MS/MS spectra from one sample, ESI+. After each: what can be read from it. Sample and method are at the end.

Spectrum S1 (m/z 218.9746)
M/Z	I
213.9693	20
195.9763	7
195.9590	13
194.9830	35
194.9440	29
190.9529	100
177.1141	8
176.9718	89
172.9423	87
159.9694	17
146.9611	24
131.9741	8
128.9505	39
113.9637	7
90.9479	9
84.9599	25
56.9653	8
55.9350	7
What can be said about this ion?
Likely inorganic or metal-containing ion. Observed at 0.5 min.

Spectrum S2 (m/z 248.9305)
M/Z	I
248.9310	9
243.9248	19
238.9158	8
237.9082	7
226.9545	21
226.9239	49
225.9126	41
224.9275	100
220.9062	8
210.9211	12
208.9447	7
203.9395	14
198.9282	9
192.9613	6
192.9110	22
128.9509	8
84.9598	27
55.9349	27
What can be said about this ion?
Likely inorganic or metal-containing ion. Observed at 0.2 min.

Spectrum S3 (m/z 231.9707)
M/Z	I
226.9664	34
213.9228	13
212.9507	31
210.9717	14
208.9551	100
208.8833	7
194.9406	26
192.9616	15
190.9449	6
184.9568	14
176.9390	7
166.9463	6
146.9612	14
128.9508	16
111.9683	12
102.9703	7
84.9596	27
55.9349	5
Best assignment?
Likely inorganic or metal-containing ion. Observed at 0.5 min.

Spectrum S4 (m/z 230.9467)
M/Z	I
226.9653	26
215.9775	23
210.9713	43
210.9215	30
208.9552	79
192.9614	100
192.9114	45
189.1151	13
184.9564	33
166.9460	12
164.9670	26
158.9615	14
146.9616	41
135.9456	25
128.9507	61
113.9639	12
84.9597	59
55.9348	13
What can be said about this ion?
Likely inorganic or metal-containing ion. Observed at 0.6 min.

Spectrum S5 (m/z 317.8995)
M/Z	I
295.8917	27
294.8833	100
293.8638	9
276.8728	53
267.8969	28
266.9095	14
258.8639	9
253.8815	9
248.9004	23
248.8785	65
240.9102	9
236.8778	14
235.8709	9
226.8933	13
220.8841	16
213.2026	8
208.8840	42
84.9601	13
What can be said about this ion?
Likely inorganic or metal-containing ion. Observed at 0.2 min.

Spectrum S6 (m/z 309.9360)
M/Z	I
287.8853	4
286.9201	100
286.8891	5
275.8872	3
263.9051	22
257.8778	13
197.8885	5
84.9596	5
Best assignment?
Likely inorganic or metal-containing ion. Observed at 0.5 min.

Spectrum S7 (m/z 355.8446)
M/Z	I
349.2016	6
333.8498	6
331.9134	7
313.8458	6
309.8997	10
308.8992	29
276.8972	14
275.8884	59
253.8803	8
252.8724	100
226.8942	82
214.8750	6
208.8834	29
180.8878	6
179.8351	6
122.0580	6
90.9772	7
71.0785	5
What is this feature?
Likely inorganic or metal-containing ion. Observed at 0.3 min.

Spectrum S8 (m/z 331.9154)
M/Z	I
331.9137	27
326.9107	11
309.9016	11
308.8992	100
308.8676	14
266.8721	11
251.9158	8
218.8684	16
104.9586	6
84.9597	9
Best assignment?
Likely inorganic or metal-containing ion. Observed at 0.8 min.

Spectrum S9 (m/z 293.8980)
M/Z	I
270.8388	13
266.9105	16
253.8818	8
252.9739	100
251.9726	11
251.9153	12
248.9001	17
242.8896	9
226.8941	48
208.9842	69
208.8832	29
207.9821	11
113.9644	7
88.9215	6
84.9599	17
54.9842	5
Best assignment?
Likely inorganic or metal-containing ion. Observed at 1.2 min.

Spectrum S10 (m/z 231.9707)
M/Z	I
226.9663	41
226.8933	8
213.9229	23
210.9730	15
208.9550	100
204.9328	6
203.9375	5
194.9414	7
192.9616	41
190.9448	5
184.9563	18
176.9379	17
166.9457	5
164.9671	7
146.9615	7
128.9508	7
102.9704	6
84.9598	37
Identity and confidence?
Likely inorganic or metal-containing ion. Observed at 1.3 min.

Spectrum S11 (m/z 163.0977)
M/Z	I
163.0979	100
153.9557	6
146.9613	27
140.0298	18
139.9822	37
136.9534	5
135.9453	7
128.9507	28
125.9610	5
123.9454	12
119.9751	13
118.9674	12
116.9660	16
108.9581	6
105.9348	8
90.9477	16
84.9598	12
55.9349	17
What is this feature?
No formula scored well. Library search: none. Observed at 0.4 min.

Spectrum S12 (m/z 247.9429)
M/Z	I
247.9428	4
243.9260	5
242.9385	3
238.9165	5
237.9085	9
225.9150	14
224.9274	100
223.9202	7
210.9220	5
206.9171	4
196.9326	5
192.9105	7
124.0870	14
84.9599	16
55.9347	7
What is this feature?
Likely inorganic or metal-containing ion. Observed at 0.6 min.

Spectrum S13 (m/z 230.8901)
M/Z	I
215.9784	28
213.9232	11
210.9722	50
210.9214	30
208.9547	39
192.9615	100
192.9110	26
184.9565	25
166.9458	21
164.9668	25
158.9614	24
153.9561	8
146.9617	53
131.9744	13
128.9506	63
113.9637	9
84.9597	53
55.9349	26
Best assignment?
Tentative composition C4HBrNaO5+. Some main peaks are unassigned, so the spectrum may be mixed. Observed at 1.0 min.

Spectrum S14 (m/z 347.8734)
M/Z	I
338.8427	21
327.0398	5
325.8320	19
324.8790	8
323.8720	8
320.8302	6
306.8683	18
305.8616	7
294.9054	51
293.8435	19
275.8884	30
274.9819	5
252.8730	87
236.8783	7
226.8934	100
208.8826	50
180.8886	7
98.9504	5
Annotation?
Likely inorganic or metal-containing ion. Observed at 0.3 min.

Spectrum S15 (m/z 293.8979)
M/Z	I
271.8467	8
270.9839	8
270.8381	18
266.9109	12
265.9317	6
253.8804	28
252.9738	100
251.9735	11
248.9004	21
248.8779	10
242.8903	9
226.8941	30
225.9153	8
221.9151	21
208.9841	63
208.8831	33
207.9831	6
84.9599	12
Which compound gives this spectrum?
Likely inorganic or metal-containing ion. Observed at 0.4 min.

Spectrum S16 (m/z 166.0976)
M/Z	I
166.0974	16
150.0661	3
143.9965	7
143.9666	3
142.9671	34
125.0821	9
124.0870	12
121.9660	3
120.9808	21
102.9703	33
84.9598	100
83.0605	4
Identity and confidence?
Tentative composition C8H12N3O+. This spectrum alone may not be enough to confirm it. Some main peaks are unassigned, so the spectrum may be mixed. Observed at 0.3 min.

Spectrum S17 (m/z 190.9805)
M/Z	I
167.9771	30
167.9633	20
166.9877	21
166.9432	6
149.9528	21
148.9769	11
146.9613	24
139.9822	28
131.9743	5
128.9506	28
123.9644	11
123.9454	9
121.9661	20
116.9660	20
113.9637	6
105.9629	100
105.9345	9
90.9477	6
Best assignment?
Likely inorganic or metal-containing ion. Observed at 0.5 min.

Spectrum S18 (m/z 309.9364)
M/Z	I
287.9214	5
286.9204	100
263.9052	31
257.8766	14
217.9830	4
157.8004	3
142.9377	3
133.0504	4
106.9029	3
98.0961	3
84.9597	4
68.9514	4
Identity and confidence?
Likely inorganic or metal-containing ion. Observed at 1.1 min.

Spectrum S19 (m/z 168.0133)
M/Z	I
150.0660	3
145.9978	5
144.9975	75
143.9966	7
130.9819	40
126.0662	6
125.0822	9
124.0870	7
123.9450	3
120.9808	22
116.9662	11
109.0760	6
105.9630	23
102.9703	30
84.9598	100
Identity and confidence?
Likely inorganic or metal-containing ion. Observed at 0.3 min.

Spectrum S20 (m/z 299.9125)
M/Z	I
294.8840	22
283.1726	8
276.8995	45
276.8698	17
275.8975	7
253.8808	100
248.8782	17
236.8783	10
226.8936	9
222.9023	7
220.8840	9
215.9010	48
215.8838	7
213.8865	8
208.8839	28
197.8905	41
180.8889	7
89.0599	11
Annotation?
Likely inorganic or metal-containing ion. Observed at 0.7 min.

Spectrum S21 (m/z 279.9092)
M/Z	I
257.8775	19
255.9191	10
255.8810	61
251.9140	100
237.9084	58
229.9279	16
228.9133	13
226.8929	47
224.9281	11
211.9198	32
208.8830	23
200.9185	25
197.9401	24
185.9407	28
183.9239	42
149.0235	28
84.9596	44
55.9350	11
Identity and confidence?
Likely inorganic or metal-containing ion. Observed at 1.1 min.

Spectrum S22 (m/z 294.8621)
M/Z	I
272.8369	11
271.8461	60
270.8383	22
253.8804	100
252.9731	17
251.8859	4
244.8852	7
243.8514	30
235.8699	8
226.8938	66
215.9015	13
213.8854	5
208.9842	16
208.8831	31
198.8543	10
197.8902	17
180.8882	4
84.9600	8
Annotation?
Likely inorganic or metal-containing ion. Observed at 0.4 min.

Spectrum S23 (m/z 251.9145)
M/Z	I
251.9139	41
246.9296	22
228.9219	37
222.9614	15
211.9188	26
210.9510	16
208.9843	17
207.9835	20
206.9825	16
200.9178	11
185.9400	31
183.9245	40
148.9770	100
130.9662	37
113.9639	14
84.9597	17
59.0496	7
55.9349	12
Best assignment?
Likely inorganic or metal-containing ion. Observed at 0.6 min.

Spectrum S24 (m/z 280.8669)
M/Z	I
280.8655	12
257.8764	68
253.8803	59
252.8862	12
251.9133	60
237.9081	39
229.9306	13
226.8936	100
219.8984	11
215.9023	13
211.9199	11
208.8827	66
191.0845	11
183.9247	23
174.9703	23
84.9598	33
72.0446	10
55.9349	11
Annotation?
Likely inorganic or metal-containing ion. Observed at 0.3 min.

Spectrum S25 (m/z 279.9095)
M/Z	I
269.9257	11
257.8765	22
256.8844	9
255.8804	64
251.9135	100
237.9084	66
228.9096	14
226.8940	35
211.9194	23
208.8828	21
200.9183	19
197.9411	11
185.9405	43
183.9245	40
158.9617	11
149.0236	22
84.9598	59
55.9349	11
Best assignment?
Likely inorganic or metal-containing ion. Observed at 0.6 min.

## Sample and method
MS platform: Q Exactive
This injection: method: Luna 1.6 um C18 PS; run type: blank
Study: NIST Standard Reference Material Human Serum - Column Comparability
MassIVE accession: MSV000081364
